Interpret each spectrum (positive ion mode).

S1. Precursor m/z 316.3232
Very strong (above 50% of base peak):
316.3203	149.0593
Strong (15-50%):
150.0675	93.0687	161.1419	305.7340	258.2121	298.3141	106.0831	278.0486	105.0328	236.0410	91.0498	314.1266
Tentative composition C19H42NO2+. RT 334 s.

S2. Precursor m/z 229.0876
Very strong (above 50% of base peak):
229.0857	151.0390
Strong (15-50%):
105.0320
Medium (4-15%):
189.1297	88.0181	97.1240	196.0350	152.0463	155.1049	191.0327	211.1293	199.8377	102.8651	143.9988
Tentatively oxybenzone, COc1ccc(C(=O)c2ccccc2)c(O)c1 or a related isomer (C14H12O3, [M+H]+). RT 332 s.

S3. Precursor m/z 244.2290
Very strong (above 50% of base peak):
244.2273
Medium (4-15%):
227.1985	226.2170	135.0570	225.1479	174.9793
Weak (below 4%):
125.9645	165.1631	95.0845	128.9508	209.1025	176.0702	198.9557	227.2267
C14H30NO2+; most likely C14H29NO2 as [M+H]+. No structure assigned. RT 326 s.

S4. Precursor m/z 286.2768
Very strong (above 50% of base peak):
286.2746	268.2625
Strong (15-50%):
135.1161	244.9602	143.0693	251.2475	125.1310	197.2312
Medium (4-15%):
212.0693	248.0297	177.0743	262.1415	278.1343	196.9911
Composition C17H36NO2+; not identified further. Some main peaks are unassigned, so the spectrum may be mixed. RT 313 s.

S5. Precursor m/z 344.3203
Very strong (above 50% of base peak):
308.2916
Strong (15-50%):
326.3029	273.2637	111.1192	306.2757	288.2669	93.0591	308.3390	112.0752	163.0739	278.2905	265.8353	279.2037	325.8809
Tentative composition C20H42NO3+. This scan alone may not settle the call. Some main peaks are unassigned, so the spectrum may be mixed. RT 323 s.

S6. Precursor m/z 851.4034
Very strong (above 50% of base peak):
437.1971
Strong (15-50%):
438.1934 [C31H27NaO+•]	439.1945
Medium (4-15%):
583.1194 [C30H24NaO11+]	463.7558	225.0766 [C11H13O5+]	629.2583	171.0842	522.4011	695.3522 [C41H52NaO8+ loss of C7H8O4]	418.8969	662.0028	438.2971	440.3814
Tentative composition C48H60NaO12+. Another ion of the same compound would help confirm this. Confidence 0.61. RT 318 s.

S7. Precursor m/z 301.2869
Very strong (above 50% of base peak):
240.2329 [C15H30NO+ loss of C2H7NO]	301.2839 [C17H37N2O2+ precursor]
Strong (15-50%):
299.1789
Medium (4-15%):
274.1591	226.2180 [C14H28NO+ loss of C3H9NO]	219.1781	293.9123	229.9937	229.8942	133.9677	239.0976	230.1657	242.1271	265.2394
Tentative composition C17H37N2O2+. Confidence 0.59. RT 288 s.
Candidates for C17H36N2O2 [M+H]+, with the chance of each: lauramidopropyl dimethylamine oxide, CCCCCCCCCCCC(=O)NCCC[N+](C)(C)[O-] (0.38); not listed (0.62)

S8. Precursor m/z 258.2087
Very strong (above 50% of base peak):
76.0388 [C2H6NO2+ loss of C12H22O]	258.2053 [C14H28NO3+ precursor]	183.1745 [C12H23O+ loss of C2H5NO2]
Strong (15-50%):
95.0860 [C7H11+ loss of C7H17NO3]	77.0417	240.1925
Medium (4-15%):
109.1011 [C8H13+ loss of C6H15NO3]	184.1755	123.1147	198.1205	99.1184	117.0885	165.1663	231.1499
Tentatively N-Lauroylglycine, CCCCCCCCCCCC(=O)NCC(=O)O or a related isomer (C14H27NO3, [M+H]+). Likely class: Carboxylic acids and derivatives. This scan alone may not settle the call. Confidence 0.56. RT 330 s.
Candidates for C14H27NO3 [M+H]+, with the chance of each: N-Lauroylglycine, CCCCCCCCCCCC(=O)NCC(=O)O (0.36); not listed (0.64)

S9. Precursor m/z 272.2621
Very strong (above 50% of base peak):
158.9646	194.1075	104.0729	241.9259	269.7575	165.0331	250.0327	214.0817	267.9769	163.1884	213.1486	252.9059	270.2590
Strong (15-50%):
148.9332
Composition C16H34NO2+; not identified further. This scan alone may not settle the call. Some main peaks are unassigned, so the spectrum may be mixed. RT 312 s.

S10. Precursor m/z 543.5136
Very strong (above 50% of base peak):
272.2588 [C16H34NO2+]
Strong (15-50%):
273.2592
Medium (4-15%):
498.4880 [C31H64NO3+ loss of CH3NO]	274.2585	168.1077	507.9879	294.1672	494.1849	426.8586	494.2733	173.1110	356.8197	519.4900	146.1041
Tentative composition C32H67N2O4+. Confidence 0.68. RT 294 s.

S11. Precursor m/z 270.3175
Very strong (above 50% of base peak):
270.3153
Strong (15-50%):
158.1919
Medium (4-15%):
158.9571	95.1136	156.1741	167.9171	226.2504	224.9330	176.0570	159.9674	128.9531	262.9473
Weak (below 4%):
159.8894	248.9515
Tentative composition C18H40N+. RT 331 s.

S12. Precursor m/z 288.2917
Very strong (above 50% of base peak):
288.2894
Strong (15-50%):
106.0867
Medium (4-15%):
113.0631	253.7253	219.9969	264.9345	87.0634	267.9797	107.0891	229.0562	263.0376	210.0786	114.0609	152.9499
Composition C17H38NO2+; not identified further. RT 292 s.

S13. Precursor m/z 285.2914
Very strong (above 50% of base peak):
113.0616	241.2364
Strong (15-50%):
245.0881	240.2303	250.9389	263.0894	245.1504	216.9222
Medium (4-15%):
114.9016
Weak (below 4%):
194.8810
Tentative composition C17H37N2O+. This scan alone may not settle the call. Some main peaks are unassigned, so the spectrum may be mixed. RT 285 s.

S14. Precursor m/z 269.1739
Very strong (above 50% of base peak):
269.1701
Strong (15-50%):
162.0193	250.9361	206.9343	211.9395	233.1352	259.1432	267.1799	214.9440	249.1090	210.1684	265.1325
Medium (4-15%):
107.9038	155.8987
Tentative composition C13H26NaO4+. Another ion of the same compound would help confirm this. Some main peaks are unassigned, so the spectrum may be mixed. RT 308 s.

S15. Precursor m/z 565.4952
Very strong (above 50% of base peak):
294.2407	565.4891 [C32H66N2NaO4+ precursor]
Strong (15-50%):
295.2443
Medium (4-15%):
563.3683	201.1247	539.7992	79.1090	155.1074 [C9H15O2+]	294.7652
Weak (below 4%):
563.4386	92.0737	214.2708	222.1886	294.7140
Tentative composition C32H66N2NaO4+. Another ion of the same compound would help confirm this. Confidence 0.69. RT 296 s.

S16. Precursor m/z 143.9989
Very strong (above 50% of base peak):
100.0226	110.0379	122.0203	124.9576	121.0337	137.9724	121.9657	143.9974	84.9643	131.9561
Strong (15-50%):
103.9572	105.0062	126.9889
Likely inorganic or metal-containing ion. This scan alone may not settle the call. Confidence 0.61. RT 300 s.

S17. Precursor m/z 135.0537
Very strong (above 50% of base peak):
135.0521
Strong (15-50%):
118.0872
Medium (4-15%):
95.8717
Tentative composition C5H8N2NaO+. Another ion of the same compound would help confirm this. RT 296 s.

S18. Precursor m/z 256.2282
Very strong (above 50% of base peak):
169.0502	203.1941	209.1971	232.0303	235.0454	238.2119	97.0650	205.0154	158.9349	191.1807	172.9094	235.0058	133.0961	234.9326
Unassigned. RT 315 s.

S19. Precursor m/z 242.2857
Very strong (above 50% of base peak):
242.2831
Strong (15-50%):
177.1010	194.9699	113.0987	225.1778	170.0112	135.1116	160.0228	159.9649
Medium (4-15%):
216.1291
Tentative composition C16H36N+. RT 343 s.

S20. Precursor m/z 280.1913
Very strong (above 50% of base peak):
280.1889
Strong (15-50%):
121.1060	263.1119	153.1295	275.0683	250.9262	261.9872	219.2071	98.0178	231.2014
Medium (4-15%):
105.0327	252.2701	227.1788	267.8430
Composition C14H27NNaO3+; not identified further. Another ion of the same compound would help confirm this. Some main peaks are unassigned, so the spectrum may be mixed. RT 329 s.

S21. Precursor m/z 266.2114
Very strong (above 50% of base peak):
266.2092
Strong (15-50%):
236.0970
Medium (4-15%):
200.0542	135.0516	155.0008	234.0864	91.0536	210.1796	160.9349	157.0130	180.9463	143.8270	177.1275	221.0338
Tentative composition C14H29NNaO2+. Another ion of the same compound would help confirm this. RT 324 s.

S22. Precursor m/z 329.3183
Very strong (above 50% of base peak):
268.2642 [C17H34NO+ loss of C2H7NO]	329.3172 [C19H41N2O2+ precursor]
Strong (15-50%):
269.2633
Medium (4-15%):
208.2437	263.9063	224.9989	97.0985	249.2375	194.9034	95.0827	306.9977	204.0659	269.0914	282.1461
Composition C19H41N2O2+; not identified further. This scan alone may not settle the call. Confidence 0.94. RT 319 s.
Candidates for C19H40N2O2 [M+H]+, with the chance of each: N,N-dimethyl-3-(tetradecanoylamino)propan-1-amine oxide, CCCCCCCCCCCCCC(=O)NCCC[N+](C)(C)[O-] (0.12); 6-(2-hydroxyethylamino)-N-undecylhexanamide, CCCCCCCCCCCNC(=O)CCCCCNCCO (0.03); not listed (0.85)

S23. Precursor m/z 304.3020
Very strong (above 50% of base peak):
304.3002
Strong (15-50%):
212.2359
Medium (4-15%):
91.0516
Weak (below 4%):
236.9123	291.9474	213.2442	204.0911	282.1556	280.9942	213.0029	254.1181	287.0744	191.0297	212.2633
Composition C21H38N+; not identified further. RT 345 s.

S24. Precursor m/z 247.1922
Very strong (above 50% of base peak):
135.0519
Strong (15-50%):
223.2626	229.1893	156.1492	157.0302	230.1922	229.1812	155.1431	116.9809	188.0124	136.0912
Tentative composition C13H27O4+. Some main peaks are unassigned, so the spectrum may be mixed. RT 314 s.

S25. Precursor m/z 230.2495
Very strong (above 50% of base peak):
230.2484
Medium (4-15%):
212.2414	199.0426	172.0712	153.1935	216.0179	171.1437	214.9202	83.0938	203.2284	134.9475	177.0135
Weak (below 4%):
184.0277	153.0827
Tentative composition C14H32NO+. This scan alone may not settle the call. RT 300 s.

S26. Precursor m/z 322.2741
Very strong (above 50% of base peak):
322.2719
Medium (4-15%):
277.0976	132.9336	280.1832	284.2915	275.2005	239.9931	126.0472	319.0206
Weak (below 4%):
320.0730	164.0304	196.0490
Tentative composition C18H37NNaO2+. Another ion of the same compound would help confirm this. RT 333 s.

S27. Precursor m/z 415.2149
Very strong (above 50% of base peak):
119.0856 [C9H11+]
Strong (15-50%):
135.0792 [C9H11O+]
Medium (4-15%):
415.2136 [C24H31O6+ precursor]	379.8221	119.1050	267.8332	120.0875	211.1321 [C12H19O3+]	308.1310	309.8685	91.0546 [C7H7+]	147.0843	292.8353	299.1483 [C15H23O6+ loss of C9H8]
Tentative composition C24H31O6+. Confidence 0.81. RT 322 s.

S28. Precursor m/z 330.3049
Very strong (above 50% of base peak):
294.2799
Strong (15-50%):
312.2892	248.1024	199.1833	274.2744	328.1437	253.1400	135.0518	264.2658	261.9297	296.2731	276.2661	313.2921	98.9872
Tentative composition C19H40NO3+. This scan alone may not settle the call. Some main peaks are unassigned, so the spectrum may be mixed. RT 307 s.

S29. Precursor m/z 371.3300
Very strong (above 50% of base peak):
268.2636 [C17H34NO+ loss of C4H9NO2]
Strong (15-50%):
371.3265 [C21H43N2O3+ precursor]	269.2669
Weak (below 4%):
356.2437	147.9952	265.1258	100.9738	314.1513	353.1332	169.8221	182.0288	132.0683	248.1492	260.8716
Tentative composition C21H43N2O3+. Confidence 0.59. RT 316 s.

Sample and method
Source: Homo sapiens
Instrument: maXis
Sample metadata: material: hand skin swab; clinical group: healthy; method: C18 reverse phase, ESI positive, maXis; extract: ethanol-water (1:1)
Study: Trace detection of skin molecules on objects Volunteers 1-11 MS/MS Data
Tags: proteomics
